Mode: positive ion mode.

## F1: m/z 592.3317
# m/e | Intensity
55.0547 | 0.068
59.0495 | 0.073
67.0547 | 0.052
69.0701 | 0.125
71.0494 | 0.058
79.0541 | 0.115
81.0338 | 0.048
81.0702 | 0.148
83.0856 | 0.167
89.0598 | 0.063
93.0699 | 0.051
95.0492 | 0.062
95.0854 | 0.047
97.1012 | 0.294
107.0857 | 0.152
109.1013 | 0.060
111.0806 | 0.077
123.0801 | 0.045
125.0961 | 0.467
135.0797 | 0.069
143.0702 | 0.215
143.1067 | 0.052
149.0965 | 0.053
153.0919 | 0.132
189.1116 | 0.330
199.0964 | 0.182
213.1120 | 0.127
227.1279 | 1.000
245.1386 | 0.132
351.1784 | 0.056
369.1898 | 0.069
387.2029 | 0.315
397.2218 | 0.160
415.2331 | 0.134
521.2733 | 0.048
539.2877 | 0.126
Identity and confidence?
Ion formula probably C28H50NO12+. RT 313 s.
Peak assignments: 55.0547 = C4H7+; 59.0495 = C3H7O+; 67.0547 = C5H7+; 69.0701 = C5H9+; 71.0494 = C4H7O+; 79.0541 = C6H7+; 81.0338 = C5H5O+; 81.0702 = C6H9+; 83.0856 = C6H11+; 89.0598 = C4H9O2+; 93.0699 = C7H9+; 95.0492 = C6H7O+; 95.0854 = C7H11+; 97.1012 = C7H13+; 107.0857 = C8H11+; 109.1013 = C8H13+; 111.0806 = C7H11O+; 123.0801 = C8H11O+; 125.0961 = C8H13O+; 135.0797 = C9H11O+; 143.0702 = C7H11O3+; 143.1067 = C8H15O2+; 149.0965 = C10H13O+; 153.0919 = C9H13O2+; 189.1116 = C9H17O4+; 199.0964 = C10H15O4+; 213.1120 = C11H17O4+; 227.1279 = C12H19O4+; 245.1386 = C12H21O5+; 369.1898 = C19H29O7+; 387.2029 = C19H31O8+; 397.2218 = C21H33O7+; 415.2331 = C21H35O8+; 521.2733 = C28H41O9+; 539.2877 = C28H43O10+

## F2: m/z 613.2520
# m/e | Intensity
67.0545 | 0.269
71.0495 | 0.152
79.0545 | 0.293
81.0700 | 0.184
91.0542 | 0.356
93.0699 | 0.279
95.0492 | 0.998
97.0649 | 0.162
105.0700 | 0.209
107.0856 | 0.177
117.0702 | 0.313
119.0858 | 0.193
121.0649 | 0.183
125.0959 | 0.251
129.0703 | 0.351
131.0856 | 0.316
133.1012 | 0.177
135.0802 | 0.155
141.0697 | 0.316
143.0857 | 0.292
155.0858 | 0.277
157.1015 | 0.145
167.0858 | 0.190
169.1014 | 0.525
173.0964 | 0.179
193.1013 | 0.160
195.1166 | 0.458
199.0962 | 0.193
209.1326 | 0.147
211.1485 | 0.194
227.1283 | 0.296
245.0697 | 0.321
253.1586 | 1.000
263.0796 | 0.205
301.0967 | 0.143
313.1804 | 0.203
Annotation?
Fragments with one fitting formula: 169.1014 C13H13+, 157.1015 C12H13+, 155.0858 C12H11+, 143.0857 C11H11+, 141.0697 C11H9+, 133.1012 C10H13+, 131.0856 C10H11+, 129.0703 C10H9+, 125.0959 C8H13O+, 121.0649 C8H9O+, 119.0858 C9H11+, 117.0702 C9H9+, 107.0856 C8H11+, 105.0700 C8H9+, 97.0649 C6H9O+, 95.0492 C6H7O+, 93.0699 C7H9+, 91.0542 C7H7+, 81.0700 C6H9+, 79.0545 C6H7+, 71.0495 C4H7O+, 67.0545 C5H7+. Possible markers: 91.0542 (benzyl or tropylium). RT 313 s.

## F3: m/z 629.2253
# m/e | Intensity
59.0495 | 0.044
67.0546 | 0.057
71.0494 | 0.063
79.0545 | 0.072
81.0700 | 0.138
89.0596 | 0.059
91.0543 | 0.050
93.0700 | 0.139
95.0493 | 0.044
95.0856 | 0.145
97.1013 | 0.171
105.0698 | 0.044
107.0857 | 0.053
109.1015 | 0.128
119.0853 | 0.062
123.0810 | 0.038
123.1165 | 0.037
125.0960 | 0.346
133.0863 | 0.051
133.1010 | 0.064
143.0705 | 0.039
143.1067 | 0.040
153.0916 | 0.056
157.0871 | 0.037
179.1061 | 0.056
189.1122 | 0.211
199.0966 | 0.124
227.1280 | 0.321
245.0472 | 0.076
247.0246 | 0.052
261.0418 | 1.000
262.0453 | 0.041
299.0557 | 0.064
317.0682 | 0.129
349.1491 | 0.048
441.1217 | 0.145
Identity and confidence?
Tentative formulas, best first: C29H41O13S+ 0.73. The first would be C29H40O13S as [M+H]+. Under C29H41O13S+: peaks explained: 441.1217 C20H25O9S+, 349.1491 C15H25O9+, 317.0682 C13H17O7S+, 299.0557 C16H11O6+, 261.0418 C10H13O6S+, 247.0246 C12H7O6+, 245.0472 C10H13O5S+, 227.1280 C12H19O4+, 199.0966 C10H15O4+, 189.1122 C9H17O4+, 179.1061 C11H15O2+, 153.0916 C9H13O2+, 133.1010 C10H13+, 133.0863 C6H13O3+, 125.0960 C8H13O+, 119.0853 C9H11+, 109.1015 C8H13+, 107.0857 C8H11+, 105.0698 C8H9+, 97.1013 C7H13+, 95.0856 C7H11+, 95.0493 C6H7O+, 93.0700 C7H9+, 91.0543 C7H7+, 89.0596 C4H9O2+, 81.0700 C6H9+, 79.0545 C6H7+, 71.0494 C4H7O+, 67.0546 C5H7+, 59.0495 C3H7O+. RT 313 s.

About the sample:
Mass spectrometer: Q Exactive
Study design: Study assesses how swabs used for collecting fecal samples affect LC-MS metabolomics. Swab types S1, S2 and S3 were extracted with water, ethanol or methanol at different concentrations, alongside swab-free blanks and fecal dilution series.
Method: C18 RP-UHPLC Q Exactive positive
Run type: blank
Project: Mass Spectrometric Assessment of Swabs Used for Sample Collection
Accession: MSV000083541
